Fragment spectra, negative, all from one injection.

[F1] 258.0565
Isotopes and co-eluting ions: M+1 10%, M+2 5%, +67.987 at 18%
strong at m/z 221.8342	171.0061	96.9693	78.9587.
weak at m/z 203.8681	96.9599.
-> Tentatively N-acetylglucosamine, CC(=O)NC1C(O)OC(CO)C(O)C1O or a related isomer (C8H15NO6, [M+Cl]-). Likely class: Organooxygen compounds. What was isolated is the M+2 isotope of that ion. Confidence 0.59. Elutes at 50 s. Energy setting: 35.

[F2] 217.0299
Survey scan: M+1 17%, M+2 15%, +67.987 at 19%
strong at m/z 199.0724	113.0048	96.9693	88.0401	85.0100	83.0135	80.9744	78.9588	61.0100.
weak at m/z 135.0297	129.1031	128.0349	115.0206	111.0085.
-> Ion C5H12O7P-, likely [M-H]- of C5H13O7P; structure open. What was isolated is the M+2 isotope of that ion. Confidence 0.87. Elutes at 49 s. Energy setting: 35.

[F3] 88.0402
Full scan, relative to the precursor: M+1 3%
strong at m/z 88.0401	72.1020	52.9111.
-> The ion is C3H6NO2-. May be an in-source fragment. Elutes at 49 s. Energy setting: 35.

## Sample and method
Source: Homo sapiens
MS platform: Thermo Fusion Tribrid Orbitrap
Study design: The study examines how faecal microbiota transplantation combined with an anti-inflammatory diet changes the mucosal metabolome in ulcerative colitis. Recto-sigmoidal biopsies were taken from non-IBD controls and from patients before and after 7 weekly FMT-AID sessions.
Clinical group: non-IBD control
Material: colon biopsy
Treatment: none (non-IBD control)
Run details: sample source: Biopsy; factor: Control
Title: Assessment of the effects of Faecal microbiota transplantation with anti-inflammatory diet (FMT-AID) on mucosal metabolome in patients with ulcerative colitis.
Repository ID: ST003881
